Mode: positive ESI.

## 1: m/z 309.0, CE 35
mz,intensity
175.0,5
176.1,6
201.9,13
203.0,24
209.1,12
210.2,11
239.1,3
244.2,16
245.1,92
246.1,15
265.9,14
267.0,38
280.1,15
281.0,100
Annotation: Likely siloxane background ion. This scan alone may not settle the call. RT = 3.9 min

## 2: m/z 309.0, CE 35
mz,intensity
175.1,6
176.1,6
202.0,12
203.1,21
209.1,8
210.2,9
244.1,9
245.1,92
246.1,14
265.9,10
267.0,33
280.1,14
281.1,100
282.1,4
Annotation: Likely siloxane background ion. This scan alone may not settle the call. RT = 3.9 min

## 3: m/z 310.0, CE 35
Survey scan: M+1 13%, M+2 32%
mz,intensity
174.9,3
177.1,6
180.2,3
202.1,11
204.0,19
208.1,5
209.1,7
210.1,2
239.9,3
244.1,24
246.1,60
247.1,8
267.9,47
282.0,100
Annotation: Likely inorganic or metal-containing ion. This scan alone may not settle the call. RT = 4.0 min

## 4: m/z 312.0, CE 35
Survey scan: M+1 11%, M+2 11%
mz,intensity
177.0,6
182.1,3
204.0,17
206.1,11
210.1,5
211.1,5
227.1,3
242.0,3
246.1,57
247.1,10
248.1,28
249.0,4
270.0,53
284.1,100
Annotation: Likely inorganic or metal-containing ion. This scan alone may not settle the call. RT = 3.9 min

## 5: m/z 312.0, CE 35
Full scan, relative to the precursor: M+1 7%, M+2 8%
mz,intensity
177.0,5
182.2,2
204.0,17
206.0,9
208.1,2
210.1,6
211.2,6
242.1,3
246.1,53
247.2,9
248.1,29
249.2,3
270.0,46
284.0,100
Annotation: Likely inorganic or metal-containing ion. This scan alone may not settle the call. RT = 4.0 min

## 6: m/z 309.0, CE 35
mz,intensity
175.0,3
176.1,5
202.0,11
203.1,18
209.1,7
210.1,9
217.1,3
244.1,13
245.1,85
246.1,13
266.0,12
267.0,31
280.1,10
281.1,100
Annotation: Likely siloxane background ion. This scan alone may not settle the call. RT = 4.0 min

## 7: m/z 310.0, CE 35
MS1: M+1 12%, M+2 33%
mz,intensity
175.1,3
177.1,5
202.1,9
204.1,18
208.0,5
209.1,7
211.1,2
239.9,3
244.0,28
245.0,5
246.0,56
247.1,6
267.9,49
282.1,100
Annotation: Likely inorganic or metal-containing ion. This scan alone may not settle the call. RT = 3.9 min

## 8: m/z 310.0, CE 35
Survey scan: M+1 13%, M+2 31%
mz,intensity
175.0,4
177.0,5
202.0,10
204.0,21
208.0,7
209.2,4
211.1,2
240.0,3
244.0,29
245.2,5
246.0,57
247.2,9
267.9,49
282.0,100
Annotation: Likely inorganic or metal-containing ion. This scan alone may not settle the call. RT = 3.9 min

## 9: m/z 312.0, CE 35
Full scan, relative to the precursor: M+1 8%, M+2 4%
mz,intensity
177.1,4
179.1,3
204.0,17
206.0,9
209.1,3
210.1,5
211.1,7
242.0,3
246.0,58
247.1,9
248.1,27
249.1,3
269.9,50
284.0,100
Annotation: Likely metal adduct ion. This scan alone may not settle the call. RT = 3.9 min

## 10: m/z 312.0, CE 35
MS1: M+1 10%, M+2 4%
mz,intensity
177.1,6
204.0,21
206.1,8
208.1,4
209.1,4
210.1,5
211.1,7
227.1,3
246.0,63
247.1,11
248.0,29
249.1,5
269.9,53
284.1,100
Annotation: Likely inorganic or metal-containing ion. This scan alone may not settle the call. RT = 3.9 min

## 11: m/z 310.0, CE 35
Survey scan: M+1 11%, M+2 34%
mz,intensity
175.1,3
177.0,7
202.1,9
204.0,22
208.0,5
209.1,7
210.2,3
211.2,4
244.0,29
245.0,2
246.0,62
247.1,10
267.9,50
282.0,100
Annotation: Likely inorganic or metal-containing ion. This scan alone may not settle the call. RT = 3.9 min

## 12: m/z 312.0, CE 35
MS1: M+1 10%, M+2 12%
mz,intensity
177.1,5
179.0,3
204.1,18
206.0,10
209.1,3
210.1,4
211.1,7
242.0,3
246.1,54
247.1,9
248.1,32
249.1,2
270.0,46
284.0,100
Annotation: Likely inorganic or metal-containing ion. This scan alone may not settle the call. RT = 3.9 min

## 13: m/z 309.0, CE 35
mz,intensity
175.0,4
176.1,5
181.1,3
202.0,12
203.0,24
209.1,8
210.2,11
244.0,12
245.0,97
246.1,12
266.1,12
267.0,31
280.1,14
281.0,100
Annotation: Likely siloxane background ion. This scan alone may not settle the call. RT = 3.8 min

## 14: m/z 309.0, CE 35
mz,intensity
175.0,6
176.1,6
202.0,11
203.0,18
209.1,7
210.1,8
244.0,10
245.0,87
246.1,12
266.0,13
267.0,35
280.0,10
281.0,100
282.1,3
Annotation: Likely siloxane background ion. This scan alone may not settle the call. RT = 3.9 min

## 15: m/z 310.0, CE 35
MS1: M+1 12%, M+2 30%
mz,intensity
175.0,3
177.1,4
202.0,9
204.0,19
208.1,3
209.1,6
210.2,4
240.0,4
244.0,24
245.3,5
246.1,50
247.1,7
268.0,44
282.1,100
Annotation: Likely inorganic or metal-containing ion. This scan alone may not settle the call. RT = 3.9 min

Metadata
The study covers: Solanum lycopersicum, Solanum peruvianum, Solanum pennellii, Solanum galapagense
Instrument: LTQ-FT (Thermo Fisher Scientific)
Run details: tissue: fruit; cultivar: LA3858; organism: Solanum peruvianum
Project: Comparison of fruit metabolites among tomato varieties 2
